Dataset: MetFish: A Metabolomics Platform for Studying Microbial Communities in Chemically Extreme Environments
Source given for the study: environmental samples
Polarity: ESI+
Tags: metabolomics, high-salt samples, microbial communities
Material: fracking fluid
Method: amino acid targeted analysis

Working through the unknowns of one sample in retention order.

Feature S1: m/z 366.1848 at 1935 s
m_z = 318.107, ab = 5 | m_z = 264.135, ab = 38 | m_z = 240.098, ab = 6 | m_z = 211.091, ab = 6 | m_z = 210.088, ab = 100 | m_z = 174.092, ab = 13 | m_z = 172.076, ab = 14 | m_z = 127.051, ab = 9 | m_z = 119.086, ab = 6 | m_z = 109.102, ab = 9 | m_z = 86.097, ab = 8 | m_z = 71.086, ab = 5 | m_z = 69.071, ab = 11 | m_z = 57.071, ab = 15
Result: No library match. Ranked ion formulas (unconfirmed): C18H28N3O3S+ (score 0.46, explains 93%). Fragments with one fitting formula: 127.051 C5H7N2O2+, 109.102 C8H13+, 86.097 C5H12N+, 69.071 C5H9+, 57.071 C4H9+.

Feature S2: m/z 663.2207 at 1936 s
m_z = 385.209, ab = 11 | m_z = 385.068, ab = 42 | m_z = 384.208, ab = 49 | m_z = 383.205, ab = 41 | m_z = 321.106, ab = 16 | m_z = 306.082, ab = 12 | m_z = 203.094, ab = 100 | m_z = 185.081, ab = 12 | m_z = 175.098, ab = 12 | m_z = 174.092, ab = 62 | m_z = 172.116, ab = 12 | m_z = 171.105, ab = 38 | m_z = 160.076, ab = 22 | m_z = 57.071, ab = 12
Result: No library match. No confident formula. Fragments with one fitting formula: 57.071 C4H9+.

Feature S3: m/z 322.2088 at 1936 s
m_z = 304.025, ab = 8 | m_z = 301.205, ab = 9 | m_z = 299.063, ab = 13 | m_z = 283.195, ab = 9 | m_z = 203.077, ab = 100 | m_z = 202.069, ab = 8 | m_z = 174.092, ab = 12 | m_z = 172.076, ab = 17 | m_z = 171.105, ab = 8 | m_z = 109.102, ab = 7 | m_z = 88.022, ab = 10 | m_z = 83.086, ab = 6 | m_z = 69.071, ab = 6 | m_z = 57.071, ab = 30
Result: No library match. No confident formula. Fragments with one fitting formula: 109.102 C8H13+, 83.086 C6H11+, 69.071 C5H9+, 57.071 C4H9+.

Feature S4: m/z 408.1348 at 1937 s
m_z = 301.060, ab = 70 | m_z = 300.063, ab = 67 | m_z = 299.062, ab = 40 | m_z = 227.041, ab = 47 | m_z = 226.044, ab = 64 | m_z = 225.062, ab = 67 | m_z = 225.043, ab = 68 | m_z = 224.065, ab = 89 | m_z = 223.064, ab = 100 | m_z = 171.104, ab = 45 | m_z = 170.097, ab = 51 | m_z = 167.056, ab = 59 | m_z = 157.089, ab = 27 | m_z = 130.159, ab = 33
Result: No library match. No confident formula. Fragments with one fitting formula: 130.159 C8H20N+.

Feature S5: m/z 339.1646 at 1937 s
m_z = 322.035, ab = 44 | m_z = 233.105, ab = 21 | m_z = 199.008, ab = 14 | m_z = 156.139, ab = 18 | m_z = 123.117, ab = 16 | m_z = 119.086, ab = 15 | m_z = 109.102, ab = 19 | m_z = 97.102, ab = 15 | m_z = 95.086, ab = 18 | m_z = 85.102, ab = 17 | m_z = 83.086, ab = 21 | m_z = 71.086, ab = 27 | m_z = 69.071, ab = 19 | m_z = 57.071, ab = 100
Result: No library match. No confident formula. Fragments with one fitting formula: 109.102 C8H13+, 83.086 C6H11+, 71.086 C5H11+, 69.071 C5H9+, 57.071 C4H9+.

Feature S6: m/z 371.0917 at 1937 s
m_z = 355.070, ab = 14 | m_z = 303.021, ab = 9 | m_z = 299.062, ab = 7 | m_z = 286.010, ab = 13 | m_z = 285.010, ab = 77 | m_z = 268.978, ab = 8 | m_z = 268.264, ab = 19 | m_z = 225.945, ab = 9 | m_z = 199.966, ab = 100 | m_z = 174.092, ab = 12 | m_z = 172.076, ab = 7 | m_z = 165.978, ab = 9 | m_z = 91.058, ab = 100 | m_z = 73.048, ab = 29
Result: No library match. Ranked ion formulas (unconfirmed): C15H19N2O7S+ (score 0.28, explains 60%).

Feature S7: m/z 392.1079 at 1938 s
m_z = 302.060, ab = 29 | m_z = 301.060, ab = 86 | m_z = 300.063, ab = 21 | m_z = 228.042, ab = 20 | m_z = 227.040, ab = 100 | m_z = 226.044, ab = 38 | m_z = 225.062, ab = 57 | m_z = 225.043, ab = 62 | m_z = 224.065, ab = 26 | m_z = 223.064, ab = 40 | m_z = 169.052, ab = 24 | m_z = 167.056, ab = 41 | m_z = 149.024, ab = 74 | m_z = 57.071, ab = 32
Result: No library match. No confident formula. Fragments with one fitting formula: 57.071 C4H9+.

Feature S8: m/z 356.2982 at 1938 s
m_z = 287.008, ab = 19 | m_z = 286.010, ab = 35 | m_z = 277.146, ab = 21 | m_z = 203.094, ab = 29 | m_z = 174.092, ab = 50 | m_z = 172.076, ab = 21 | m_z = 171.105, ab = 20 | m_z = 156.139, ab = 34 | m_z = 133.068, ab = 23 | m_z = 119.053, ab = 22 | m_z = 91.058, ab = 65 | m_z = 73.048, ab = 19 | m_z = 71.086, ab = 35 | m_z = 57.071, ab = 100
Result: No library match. Ranked ion formulas (unconfirmed): C21H42NOS+ (score 0.49, explains 61%). Fragments with one fitting formula: 71.086 C5H11+, 57.071 C4H9+.

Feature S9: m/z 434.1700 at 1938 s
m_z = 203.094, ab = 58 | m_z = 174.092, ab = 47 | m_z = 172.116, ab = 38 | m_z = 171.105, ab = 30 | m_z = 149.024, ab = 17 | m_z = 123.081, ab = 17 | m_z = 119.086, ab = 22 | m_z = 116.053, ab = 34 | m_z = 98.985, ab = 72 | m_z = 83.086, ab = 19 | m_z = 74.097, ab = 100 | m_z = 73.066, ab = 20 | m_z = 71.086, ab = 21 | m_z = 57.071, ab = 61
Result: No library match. No confident formula. Fragments with one fitting formula: 119.086 C9H11+, 74.097 C4H12N+, 73.066 C4H9O+, 71.086 C5H11+, 57.071 C4H9+.

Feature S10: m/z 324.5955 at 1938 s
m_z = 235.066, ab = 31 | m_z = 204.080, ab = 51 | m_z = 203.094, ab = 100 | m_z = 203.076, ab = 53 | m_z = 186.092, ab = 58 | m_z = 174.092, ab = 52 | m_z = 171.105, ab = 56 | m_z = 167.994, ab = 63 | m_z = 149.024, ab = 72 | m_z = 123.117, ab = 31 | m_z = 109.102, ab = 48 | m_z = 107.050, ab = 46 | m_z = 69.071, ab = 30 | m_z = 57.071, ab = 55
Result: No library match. No confident formula. Fragments with one fitting formula: 123.117 C9H15+, 109.102 C8H13+, 107.050 C7H7O+, 69.071 C5H9+, 57.071 C4H9+.

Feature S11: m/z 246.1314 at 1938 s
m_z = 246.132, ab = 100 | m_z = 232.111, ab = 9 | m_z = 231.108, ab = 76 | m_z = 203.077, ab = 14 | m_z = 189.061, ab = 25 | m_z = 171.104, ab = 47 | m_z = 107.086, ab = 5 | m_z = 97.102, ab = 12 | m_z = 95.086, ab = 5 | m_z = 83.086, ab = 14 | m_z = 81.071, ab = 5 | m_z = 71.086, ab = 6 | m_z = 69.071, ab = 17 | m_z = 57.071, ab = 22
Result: Main product ions: 107.086 C8H11+, 97.102 C7H13+, 83.086 C6H11+, 71.086 C5H11+, 69.071 C5H9+, 57.071 C4H9+. Ion C15H20NS+, likely [M+H]+ of C15H19NS; structure open. (p = 0.81)

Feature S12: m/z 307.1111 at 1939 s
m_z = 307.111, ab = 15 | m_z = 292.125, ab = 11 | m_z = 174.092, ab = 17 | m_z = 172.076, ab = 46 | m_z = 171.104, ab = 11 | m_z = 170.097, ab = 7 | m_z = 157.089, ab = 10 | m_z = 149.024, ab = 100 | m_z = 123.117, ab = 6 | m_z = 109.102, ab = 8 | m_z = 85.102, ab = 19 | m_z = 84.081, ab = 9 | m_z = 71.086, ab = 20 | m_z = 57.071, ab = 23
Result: Fragments: 172.076 C11H10NO+, 149.024 C8H5O3+, 57.071 C4H9+. Ion formula probably C15H19N2O3S+. (p = 0.75)

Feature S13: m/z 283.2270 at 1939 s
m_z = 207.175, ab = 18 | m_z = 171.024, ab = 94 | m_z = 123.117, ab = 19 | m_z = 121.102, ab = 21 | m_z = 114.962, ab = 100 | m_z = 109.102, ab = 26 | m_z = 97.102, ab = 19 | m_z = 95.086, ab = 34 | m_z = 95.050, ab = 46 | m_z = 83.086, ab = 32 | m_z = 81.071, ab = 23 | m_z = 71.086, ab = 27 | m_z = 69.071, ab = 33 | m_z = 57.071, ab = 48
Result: The ion is C17H31O3+. This ion alone may not settle the call. (p = 0.93)

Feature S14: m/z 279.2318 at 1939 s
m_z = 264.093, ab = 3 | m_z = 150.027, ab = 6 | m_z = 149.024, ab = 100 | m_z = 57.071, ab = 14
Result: Ion formula probably C18H31O2+. This ion alone may not settle the call. Some main peaks are unassigned, so the spectrum may be mixed.

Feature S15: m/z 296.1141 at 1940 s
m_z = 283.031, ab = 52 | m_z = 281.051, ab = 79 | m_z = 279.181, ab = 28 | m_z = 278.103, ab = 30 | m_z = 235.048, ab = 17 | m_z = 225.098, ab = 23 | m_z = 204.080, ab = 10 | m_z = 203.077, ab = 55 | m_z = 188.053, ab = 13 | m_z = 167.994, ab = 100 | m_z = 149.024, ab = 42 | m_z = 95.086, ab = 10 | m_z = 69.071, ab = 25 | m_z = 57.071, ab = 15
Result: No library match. No confident formula. Mass differences fit H2O to 278.103. Fragments with one fitting formula: 95.086 C7H11+, 69.071 C5H9+, 57.071 C4H9+.

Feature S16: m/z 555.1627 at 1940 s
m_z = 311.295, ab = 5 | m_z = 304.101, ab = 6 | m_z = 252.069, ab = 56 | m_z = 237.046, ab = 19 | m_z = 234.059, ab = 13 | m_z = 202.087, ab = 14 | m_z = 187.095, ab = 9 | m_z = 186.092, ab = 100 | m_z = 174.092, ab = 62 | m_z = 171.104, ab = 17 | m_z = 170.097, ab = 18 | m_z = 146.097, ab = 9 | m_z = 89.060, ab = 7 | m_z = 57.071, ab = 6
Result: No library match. No confident formula. Fragments with one fitting formula: 146.097 C10H12N+, 89.060 C4H9O2+, 57.071 C4H9+.

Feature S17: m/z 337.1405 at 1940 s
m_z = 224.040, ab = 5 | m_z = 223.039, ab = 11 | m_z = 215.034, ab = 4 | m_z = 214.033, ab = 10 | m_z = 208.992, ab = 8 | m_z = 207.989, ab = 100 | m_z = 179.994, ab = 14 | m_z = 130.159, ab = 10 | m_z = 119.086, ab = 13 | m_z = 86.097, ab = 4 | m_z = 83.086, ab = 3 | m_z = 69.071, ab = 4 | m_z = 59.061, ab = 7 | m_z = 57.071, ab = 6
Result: Main product ions: 207.989 C9H6NOS2+, 179.994 C8H6NS2+, 130.159 C8H20N+, 119.086 C9H11+. Ion formula probably C17H25N2OS2+. (p = 0.57).
Chance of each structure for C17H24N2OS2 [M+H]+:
CC(C)(C)CC(C)(C)NC(=O)CSc1nc2ccccc2s1: 0.29
other: 0.71

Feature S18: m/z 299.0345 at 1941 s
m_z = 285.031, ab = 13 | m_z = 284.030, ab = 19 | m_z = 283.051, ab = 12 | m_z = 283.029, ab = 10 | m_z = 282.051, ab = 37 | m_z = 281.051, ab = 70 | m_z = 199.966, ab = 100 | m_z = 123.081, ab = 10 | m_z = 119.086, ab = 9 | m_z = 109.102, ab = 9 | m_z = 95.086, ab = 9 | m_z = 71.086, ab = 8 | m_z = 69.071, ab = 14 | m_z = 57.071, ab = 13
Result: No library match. No confident formula. Fragments with one fitting formula: 119.086 C9H11+, 95.086 C7H11+, 71.086 C5H11+, 69.071 C5H9+, 57.071 C4H9+.

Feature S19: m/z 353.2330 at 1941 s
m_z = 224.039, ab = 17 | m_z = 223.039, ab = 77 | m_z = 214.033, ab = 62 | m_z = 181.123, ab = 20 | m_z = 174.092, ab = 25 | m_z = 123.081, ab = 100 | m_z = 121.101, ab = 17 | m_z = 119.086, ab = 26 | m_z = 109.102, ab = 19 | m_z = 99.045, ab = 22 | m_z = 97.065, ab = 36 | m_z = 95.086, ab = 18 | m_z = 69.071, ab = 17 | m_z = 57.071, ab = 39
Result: Fragments: 123.081 C8H11O+, 97.065 C6H9O+, 57.071 C4H9+. Ion formula probably C20H33O5+. (p = 0.81)

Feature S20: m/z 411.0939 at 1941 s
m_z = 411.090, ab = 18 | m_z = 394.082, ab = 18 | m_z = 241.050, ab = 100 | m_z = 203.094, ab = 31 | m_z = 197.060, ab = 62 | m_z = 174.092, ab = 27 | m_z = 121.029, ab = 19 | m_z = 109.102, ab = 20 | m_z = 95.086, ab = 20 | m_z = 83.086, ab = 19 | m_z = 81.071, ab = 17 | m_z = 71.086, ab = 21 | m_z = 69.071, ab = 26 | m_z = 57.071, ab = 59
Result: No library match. Ranked ion formulas (unconfirmed): C19H15N4O7+ (score 0.25, explains 96%). Fragments with one fitting formula: 109.102 C8H13+, 95.086 C7H11+, 71.086 C5H11+, 69.071 C5H9+, 57.071 C4H9+.

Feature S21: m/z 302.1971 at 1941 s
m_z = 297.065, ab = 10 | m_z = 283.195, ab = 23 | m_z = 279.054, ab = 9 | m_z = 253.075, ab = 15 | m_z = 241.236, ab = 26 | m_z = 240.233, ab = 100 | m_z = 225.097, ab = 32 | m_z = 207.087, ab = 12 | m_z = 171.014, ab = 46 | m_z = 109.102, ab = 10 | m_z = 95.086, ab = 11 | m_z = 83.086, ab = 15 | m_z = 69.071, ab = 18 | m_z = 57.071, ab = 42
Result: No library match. No confident formula. Fragments with one fitting formula: 109.102 C8H13+, 95.086 C7H11+, 83.086 C6H11+, 69.071 C5H9+, 57.071 C4H9+.

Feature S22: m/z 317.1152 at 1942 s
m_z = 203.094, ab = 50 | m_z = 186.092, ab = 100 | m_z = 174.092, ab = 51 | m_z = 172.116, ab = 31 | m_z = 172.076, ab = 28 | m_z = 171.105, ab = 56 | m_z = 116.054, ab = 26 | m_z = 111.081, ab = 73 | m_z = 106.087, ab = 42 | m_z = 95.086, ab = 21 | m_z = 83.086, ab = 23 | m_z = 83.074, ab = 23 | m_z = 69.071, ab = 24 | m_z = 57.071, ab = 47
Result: Ion formula probably C16H22KO4+. This ion alone may not settle the call.

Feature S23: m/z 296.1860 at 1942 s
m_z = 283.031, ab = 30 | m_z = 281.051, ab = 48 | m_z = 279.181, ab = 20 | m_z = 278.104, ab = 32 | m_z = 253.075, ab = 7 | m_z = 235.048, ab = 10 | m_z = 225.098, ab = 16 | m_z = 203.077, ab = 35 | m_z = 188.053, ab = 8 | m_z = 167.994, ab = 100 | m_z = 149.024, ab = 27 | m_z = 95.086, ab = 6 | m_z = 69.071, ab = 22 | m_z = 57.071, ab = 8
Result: Peaks explained: 149.024 C8H5O3+, 95.086 C7H11+, 69.071 C5H9+, 57.071 C4H9+. The ion is C16H26NO4+. Some main peaks are unassigned, so the spectrum may be mixed.

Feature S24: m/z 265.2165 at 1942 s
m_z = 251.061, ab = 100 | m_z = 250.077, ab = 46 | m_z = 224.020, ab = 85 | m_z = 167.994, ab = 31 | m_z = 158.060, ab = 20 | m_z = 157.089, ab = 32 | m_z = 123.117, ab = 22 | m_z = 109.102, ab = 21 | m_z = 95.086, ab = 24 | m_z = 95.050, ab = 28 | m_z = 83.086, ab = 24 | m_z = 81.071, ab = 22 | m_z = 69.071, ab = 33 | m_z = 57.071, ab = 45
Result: Peaks explained: 95.050 C6H7O+, 83.086 C6H11+, 69.071 C5H9+, 57.071 C4H9+. The ion is C17H29O2+.

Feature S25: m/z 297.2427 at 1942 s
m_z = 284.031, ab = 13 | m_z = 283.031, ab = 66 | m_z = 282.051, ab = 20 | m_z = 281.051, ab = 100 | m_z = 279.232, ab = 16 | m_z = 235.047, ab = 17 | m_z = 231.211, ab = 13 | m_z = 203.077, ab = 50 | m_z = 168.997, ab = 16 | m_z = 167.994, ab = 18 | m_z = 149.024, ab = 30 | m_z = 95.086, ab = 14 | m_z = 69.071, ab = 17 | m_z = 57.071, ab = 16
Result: Fragments: 95.086 C7H11+, 69.071 C5H9+, 57.071 C4H9+. The ion is C18H33O3+. Some main peaks are unassigned, so the spectrum may be mixed.

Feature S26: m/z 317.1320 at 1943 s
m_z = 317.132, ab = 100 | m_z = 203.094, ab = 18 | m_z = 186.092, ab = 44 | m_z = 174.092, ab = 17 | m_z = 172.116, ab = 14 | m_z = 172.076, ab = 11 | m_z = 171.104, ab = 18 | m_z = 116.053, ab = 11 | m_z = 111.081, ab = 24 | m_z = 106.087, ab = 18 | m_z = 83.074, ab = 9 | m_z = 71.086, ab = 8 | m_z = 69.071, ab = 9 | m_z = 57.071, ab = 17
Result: Assigned ions: 186.092 C12H12NO+, 111.081 C7H11O+, 106.087 C4H12NO2+. Ion C17H21N2O2S+, likely [M+H]+ of C17H20N2O2S; structure open. (p = 0.73)

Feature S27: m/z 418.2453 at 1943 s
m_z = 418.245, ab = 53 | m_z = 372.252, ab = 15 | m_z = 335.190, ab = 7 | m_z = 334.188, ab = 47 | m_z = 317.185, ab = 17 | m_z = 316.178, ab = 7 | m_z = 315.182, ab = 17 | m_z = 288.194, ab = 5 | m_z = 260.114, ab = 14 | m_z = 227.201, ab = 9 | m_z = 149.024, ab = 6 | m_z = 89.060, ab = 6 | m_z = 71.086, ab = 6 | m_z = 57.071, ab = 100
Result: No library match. Ranked ion formulas (unconfirmed): C20H36NO8+ (score 0.75, explains 84%). Fragments with one fitting formula: 89.060 C4H9O2+, 71.086 C5H11+, 57.071 C4H9+.

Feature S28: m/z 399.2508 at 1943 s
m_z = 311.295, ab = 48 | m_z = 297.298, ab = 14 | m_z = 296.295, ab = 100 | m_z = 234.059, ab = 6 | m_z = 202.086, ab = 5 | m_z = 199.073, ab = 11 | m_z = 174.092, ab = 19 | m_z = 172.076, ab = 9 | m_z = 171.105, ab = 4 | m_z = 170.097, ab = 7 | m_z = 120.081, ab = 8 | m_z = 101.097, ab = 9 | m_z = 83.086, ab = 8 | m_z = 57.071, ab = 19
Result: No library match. No confident formula. Fragments with one fitting formula: 120.081 C8H10N+, 101.097 C6H13O+, 83.086 C6H11+, 57.071 C4H9+.

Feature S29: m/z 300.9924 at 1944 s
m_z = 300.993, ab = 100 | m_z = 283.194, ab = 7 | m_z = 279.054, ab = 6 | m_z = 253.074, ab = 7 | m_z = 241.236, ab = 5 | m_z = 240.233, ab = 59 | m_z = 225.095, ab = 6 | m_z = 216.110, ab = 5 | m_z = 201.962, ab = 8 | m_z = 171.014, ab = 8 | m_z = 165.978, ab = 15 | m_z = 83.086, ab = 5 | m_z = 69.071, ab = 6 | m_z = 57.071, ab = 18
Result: The ion is C14H9N2S3+. A better scan would help confirm this.
